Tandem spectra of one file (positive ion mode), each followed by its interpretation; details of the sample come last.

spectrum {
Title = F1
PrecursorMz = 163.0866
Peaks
77.038 / 3 (C6H5+)
79.054 / 8 (C6H7+)
91.054 / 9 (C7H7+)
93.057 / 3
93.070 / 3 (C7H9+)
95.049 / 9 (C6H7O+)
103.054 / 2 (C8H7+)
105.033 / 2 (C7H5O+)
105.044 / 5 (C6H5N2+)
105.070 / 3 (C8H9+)
107.049 / 4 (C7H7O+)
107.085 / 5 (C8H11+)
115.054 / 3
117.070 / 6
118.065 / 10 (C8H8N+)
120.068 / 2
121.065 / 3 (C8H9O+)
121.076 / 2 (C7H9N2+)
133.028 / 6
135.044 / 10
135.080 / 8
135.091 / 4 (C8H11N2+)
136.076 / 10 (C8H10NO+)
145.065 / 3
145.076 / 11 (C9H9N2+)
145.101 / 2
148.063 / 17 (C8H8N2O+•)
163.086 / 100 (C9H11N2O+ (precursor))
}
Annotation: Ion C9H11N2O+, likely [M+H]+ of C9H10N2O; structure open. Confidence 0.86. RT 3.0 min.

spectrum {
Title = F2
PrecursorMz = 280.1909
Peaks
70.065 / 2 (C4H8N+)
84.080 / 1 (C5H10N+)
91.054 / 2 (C7H7+)
94.065 / 1 (C6H8N+)
112.075 / 2 (C6H10NO+)
163.086 / 1
164.090 / 2
180.138 / 6 (C11H18NO+)
181.146 / 3
188.056 / 5
188.070 / 1
192.102 / 1 (C11H14NO2+)
202.086 / 2
212.128 / 17 (C11H18NO3+)
216.065 / 2
220.083 / 2
220.097 / 3
220.133 / 2 (C13H18NO2+)
234.112 / 2
234.148 / 1 (C14H20NO2+)
248.091 / 6
248.128 / 2
252.159 / 1 (C14H22NO3+)
262.107 / 4
262.126 / 2
262.143 / 4
262.180 / 2 (C16H24NO2+)
280.190 / 100 (C16H26NO3+ (precursor))
}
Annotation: Tentative composition C16H26NO3+. A better scan would help confirm this. Confidence 0.79. RT 3.0 min.

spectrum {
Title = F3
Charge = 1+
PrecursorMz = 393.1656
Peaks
70.065 / 3 (C4H8N+)
197.096 / 3 (C14H13O+)
215.106 / 4 (C14H15O2+)
225.090 / 3 (C15H13O2+)
227.106 / 4 (C15H15O2+)
241.085 / 5 (C15H13O3+)
255.101 / 3 (C16H15O3+)
259.096 / 3 (C15H15O4+)
269.080 / 3 (C16H13O4+)
283.095 / 3 (C17H15O4+)
287.090 / 4 (C16H15O5+)
288.123 / 3
301.106 / 3 (C17H17O5+)
330.134 / 3 (C18H20NO5+)
331.165 / 3 (C18H23N2O4+)
332.112 / 4 (C17H18NO6+)
333.107 / 5 (C16H17N2O6+)
333.143 / 5 (C17H21N2O5+)
343.129 / 4 (C18H19N2O5+)
347.124 / 7
347.160 / 6
348.143 / 3 (C18H22NO6+)
361.102 / 7
361.139 / 11 (C18H21N2O6+)
375.118 / 22
375.154 / 24 (C19H23N2O6+)
376.102 / 3
393.166 / 100 (C19H25N2O7+ (precursor))
}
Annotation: Tentative composition C19H25N2O7+. Confidence 0.65. RT 3.1 min.

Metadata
Acquired on: Orbitrap Fusion Lumos
Material: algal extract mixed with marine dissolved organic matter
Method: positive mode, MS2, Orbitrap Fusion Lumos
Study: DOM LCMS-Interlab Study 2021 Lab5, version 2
